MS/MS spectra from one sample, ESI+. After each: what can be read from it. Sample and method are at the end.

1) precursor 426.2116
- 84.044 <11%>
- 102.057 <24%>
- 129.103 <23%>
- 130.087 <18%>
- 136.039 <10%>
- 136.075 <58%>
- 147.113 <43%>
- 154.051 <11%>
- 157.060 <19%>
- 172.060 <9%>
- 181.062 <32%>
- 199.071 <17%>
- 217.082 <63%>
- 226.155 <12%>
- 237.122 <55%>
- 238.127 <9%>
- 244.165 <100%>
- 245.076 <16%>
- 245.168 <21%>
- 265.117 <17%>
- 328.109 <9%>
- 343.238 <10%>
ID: By mass alone: 147.113 C6H15N2O2+, 130.087 C6H12NO2+, 129.103 C6H13N2O+, 84.044 C4H6NO+. No formula scored well. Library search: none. Observed at 2.5 min.

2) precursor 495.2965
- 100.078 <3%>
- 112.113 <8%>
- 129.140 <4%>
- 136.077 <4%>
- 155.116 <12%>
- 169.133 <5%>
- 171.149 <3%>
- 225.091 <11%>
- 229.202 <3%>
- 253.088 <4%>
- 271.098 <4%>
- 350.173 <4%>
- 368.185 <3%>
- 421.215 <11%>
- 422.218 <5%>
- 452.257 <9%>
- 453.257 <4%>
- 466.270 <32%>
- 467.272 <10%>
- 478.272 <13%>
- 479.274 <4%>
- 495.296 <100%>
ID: Peaks explained: 478.272 C28H36N3O4+, 466.270 C27H36N3O4+, 225.091 C15H13O2+. Ion C28H39N4O4+, likely [M+H]+ of C28H38N4O4; structure open. Class: Macrolactams. Observed at 2.9 min.
Ranked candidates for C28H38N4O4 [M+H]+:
  O=C1CC2NCCCNCCCCN(CCCN1)C(=O)CCc1ccc(O)c(c1)Oc1ccc2cc1 (in silico) 17%
  something else 83%

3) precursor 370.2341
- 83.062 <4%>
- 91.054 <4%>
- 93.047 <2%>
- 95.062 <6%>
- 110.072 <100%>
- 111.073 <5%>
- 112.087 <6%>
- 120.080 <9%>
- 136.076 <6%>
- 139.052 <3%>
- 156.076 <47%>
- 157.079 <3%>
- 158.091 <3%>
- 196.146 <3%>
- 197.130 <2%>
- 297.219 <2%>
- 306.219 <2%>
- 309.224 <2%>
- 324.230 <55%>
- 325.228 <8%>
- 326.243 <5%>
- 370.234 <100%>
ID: Neutral losses: CH2O2 to 324.230. Peaks explained: 324.230 C17H30N3O3+, 156.076 C6H10N3O2+, 120.080 C8H10N+, 110.072 C5H8N3+. Tentative composition C18H32N3O5+. Observed at 2.9 min.

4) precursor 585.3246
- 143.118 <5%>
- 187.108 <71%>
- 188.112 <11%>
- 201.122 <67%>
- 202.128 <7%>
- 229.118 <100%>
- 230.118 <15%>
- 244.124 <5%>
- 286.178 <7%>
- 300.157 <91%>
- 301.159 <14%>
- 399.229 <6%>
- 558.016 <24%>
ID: Ion C26H45N6O9+, likely [M+H]+ of C26H44N6O9; structure open. This scan alone may not settle the call. Observed at 3.0 min.
Ranked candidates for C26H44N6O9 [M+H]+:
  CCC(C)C(N)C(=O)N1CCCC1C(=O)NC(CCC(=O)O)C(=O)NC(C(=O)NC(CC(N)=O)C(=O)O)C(C)CC (in silico) 9%
  CCC(C)C(N)C(=O)N1CCCC1C(=O)NC(CCC(=O)O)C(=O)NC(CC(C)C)C(=O)NC(CC(N)=O)C(=O)O (in silico) 3%
  something else 88%

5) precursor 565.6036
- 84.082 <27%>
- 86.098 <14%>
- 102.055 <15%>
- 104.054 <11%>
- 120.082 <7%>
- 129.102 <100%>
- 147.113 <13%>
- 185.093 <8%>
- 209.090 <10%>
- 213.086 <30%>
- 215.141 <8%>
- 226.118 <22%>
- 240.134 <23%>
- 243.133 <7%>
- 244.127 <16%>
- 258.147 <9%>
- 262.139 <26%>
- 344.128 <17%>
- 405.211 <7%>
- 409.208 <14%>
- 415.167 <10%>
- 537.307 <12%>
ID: By mass alone: 147.113 C6H15N2O2+, 129.102 C6H13N2O+, 120.082 C8H10N+, 102.055 C4H8NO2+. No formula scored well. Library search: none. Observed at 3.3 min.

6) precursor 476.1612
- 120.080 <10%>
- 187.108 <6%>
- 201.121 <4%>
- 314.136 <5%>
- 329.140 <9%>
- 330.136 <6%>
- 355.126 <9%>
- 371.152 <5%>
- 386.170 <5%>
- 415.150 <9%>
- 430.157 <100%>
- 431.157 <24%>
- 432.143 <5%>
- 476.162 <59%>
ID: Neutral losses: CH2O2 to 430.157. Ranked ion formulas (unconfirmed): C24H25F3N3O2S+ 0.50. Top candidate: [M+H]+ of C24H24F3N3O2S. Under C24H25F3N3O2S+: fragments: 430.157 C23H23F3N3S+, 201.121 C7H16F3N2O+. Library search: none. Observed at 3.4 min.

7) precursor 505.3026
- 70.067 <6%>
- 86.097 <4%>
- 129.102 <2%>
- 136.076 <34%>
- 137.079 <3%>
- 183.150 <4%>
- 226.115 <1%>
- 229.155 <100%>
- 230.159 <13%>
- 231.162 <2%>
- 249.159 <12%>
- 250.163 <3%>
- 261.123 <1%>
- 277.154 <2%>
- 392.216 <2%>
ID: Fragments: 229.155 C11H21N2O3+, 136.076 C8H10NO+, 86.097 C5H12N+. Tentatively CCC(C)C(NC(=O)C1CCCN1C(=O)C(NC(=O)C(N)Cc1ccc(O)cc1)C(C)CC)C(=O)O or a related isomer (C26H40N4O6, [M+H]+). Observed at 3.4 min.

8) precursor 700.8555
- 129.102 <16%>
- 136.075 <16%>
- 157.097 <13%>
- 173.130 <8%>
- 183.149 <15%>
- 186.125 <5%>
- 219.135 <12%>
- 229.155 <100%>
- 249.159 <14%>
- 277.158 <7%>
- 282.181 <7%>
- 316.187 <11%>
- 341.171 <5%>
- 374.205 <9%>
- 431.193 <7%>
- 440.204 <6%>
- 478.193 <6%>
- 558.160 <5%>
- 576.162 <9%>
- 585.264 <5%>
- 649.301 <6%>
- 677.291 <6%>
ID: By mass alone: 157.097 C7H13N2O2+, 129.102 C6H13N2O+. No formula scored well. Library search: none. Observed at 3.5 min.

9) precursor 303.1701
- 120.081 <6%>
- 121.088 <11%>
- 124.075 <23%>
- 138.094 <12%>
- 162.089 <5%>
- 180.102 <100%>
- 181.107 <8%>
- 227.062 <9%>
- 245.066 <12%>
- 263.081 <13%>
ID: Composition C17H23N2O3+; not identified further. This scan alone may not settle the call. Observed at 3.5 min.

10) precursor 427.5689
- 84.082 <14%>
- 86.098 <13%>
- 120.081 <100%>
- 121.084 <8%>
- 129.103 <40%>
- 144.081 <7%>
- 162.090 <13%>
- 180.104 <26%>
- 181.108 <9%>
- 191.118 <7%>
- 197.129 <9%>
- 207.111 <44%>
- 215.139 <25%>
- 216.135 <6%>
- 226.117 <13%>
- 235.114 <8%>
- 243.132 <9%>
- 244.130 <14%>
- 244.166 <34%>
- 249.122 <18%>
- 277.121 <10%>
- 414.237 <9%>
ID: By mass alone: 144.081 C10H10N+, 129.103 C6H13N2O+, 120.081 C8H10N+. Commonly read as 120.081 (phenylalanine immonium), though other structures fit. No formula scored well. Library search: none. Observed at 3.6 min.

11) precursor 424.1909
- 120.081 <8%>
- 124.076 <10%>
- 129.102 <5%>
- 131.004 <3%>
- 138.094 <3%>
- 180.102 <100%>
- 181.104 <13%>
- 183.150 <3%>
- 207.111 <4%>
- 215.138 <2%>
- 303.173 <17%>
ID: By mass alone: 124.076 C7H10NO+, 120.081 C8H10N+. No formula scored well. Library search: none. Observed at 3.6 min.

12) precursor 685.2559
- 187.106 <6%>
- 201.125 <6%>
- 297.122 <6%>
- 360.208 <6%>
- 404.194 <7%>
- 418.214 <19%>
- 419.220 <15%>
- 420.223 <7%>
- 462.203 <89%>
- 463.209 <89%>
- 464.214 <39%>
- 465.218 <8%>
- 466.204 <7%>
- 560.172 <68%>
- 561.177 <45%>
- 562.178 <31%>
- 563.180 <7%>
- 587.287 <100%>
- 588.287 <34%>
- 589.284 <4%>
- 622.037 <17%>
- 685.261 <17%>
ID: Fragment formulas: 587.287 C33H39N4O6+, 561.177 C31H29O10+, 560.172 C26H30N3O9S+, 462.203 C26H28N3O5+. Ion C33H41N4O10S+, likely [M+H]+ of C33H40N4O10S; structure open. Observed at 3.6 min.

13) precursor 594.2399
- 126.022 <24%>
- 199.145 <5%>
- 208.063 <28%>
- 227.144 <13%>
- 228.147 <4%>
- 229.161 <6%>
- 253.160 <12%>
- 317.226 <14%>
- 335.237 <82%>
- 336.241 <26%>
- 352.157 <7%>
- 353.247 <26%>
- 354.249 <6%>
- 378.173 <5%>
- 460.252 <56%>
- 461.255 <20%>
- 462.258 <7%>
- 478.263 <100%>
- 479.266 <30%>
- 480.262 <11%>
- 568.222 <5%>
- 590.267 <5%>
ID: Fragment formulas: 335.237 C24H31O+, 317.226 C24H29+, 227.144 C16H19O+, 126.022 C2H8NO3S+. Ion C26H44NO10S2+, likely [M+H]+ of C26H43NO10S2; structure open. Observed at 3.8 min.

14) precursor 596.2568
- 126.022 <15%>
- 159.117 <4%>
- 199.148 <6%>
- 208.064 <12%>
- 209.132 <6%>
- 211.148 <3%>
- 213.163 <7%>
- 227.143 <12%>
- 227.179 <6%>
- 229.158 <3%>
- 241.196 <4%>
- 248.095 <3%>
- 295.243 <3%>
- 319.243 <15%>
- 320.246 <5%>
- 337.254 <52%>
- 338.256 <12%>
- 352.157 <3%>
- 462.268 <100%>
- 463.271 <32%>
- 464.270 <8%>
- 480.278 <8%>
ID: Fragment formulas: 337.254 C24H33O+, 319.243 C24H31+, 208.064 C7H14NO4S+, 126.022 C2H8NO3S+. Composition C26H46NO10S2+; not identified further. Observed at 3.9 min.

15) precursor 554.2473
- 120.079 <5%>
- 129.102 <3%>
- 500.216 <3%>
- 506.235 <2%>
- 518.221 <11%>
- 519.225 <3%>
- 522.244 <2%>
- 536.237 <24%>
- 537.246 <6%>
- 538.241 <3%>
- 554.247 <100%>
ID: Neutral losses: H2O to 536.237, 3 H2O to 500.216. No formula scored well. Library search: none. Observed at 4.0 min.

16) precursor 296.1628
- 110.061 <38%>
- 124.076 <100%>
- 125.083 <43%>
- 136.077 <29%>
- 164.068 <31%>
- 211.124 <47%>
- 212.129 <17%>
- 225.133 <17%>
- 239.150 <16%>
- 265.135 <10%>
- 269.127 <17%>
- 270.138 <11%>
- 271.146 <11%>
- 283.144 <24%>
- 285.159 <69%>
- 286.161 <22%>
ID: By mass alone: 124.076 C7H10NO+, 110.061 C6H8NO+. No formula scored well. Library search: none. Observed at 4.2 min.

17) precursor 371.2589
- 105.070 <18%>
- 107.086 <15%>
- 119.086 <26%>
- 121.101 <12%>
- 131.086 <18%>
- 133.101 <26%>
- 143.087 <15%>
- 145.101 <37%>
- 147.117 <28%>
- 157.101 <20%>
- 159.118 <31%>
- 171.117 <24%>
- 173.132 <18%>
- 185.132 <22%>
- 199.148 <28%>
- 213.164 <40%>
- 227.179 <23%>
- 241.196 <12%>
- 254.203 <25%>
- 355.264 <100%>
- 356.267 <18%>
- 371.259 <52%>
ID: Peaks explained: 213.164 C16H21+, 199.148 C15H19+, 159.118 C12H15+, 147.117 C11H15+, 145.101 C11H13+, 133.101 C10H13+. Composition C24H35O3+; not identified further. Class: Steroids and steroid derivatives. Observed at 4.5 min.

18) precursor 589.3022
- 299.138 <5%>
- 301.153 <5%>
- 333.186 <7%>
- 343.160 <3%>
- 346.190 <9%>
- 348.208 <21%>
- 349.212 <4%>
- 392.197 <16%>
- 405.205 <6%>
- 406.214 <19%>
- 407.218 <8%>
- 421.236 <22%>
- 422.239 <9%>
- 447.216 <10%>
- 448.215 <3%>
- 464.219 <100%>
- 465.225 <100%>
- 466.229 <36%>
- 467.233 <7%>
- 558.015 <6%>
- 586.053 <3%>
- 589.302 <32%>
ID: Main product ions: 464.219 C26H30N3O5+, 421.236 C22H33N2O6+, 406.214 C24H28N3O3+, 348.208 C22H26N3O+. Ion C33H41N4O6+, likely [M+H]+ of C33H40N4O6; structure open. Observed at 4.7 min.
Ranked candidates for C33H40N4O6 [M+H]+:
  CC=C1C(=CC2=NC(=Cc3[nH]c(CC4NC(=O)C(CC)=C4C)c(C)c3CCC(=O)O)C(CCC(=O)O)=C2C)NC(=O)C1C (in silico) 13%
  something else 87%

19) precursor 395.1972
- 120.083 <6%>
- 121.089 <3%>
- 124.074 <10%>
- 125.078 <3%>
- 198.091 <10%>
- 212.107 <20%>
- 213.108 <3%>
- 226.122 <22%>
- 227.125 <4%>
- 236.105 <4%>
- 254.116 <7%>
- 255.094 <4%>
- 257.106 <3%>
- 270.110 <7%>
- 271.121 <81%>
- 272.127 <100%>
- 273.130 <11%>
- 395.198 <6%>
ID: Tentative composition C23H27N2O4+. This scan alone may not settle the call. Observed at 4.7 min.

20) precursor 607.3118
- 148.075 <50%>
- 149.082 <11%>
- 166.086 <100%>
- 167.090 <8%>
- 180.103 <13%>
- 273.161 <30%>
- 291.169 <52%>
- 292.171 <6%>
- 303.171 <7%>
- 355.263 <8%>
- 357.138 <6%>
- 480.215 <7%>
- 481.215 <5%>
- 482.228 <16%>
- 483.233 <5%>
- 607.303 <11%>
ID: Assigned ions: 482.228 C26H32N3O6+, 355.263 C24H35O2+, 273.161 C16H21N2O2+, 180.103 C10H14NO2+, 166.086 C9H12NO2+, 148.075 C9H10NO+. Ion C33H43N4O7+, likely [M+H]+ of C33H42N4O7; structure open. Class: Tetrapyrroles and derivatives. Observed at 4.8 min.

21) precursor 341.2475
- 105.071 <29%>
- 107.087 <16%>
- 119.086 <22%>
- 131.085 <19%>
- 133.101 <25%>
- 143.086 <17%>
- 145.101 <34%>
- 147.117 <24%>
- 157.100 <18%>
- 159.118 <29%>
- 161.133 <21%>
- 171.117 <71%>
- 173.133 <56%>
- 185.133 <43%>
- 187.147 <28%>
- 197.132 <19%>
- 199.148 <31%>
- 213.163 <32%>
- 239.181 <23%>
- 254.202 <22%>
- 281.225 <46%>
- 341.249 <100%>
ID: Fragment formulas: 173.133 C13H17+, 171.117 C13H15+. Ion C23H33O2+, likely [M+H-2H2O]+ of C23H36O4; structure open. Class: Steroids and steroid derivatives. Observed at 4.8 min.
Ranked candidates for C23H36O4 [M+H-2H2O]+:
  CC(CC(=O)O)C1CCC2C3C=CC4CC(O)CCC4(C)C3CC(O)C12C 8%
  CC(CC(=O)O)C1C=CC2C3C(O)CC4CC(O)CCC4(C)C3CCC12C (in silico) 3%
  something else 89%

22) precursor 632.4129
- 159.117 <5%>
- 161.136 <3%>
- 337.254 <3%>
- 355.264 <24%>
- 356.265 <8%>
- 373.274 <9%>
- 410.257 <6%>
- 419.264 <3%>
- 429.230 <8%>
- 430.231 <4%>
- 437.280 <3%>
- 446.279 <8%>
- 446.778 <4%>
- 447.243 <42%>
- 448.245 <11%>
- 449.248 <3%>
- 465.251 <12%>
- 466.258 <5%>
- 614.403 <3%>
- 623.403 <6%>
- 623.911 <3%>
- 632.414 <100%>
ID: By mass alone: 159.117 C12H15+. No formula scored well. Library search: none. Observed at 5.0 min.

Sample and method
Organism: Mus musculus
Mass spectrometer: impact
Preparation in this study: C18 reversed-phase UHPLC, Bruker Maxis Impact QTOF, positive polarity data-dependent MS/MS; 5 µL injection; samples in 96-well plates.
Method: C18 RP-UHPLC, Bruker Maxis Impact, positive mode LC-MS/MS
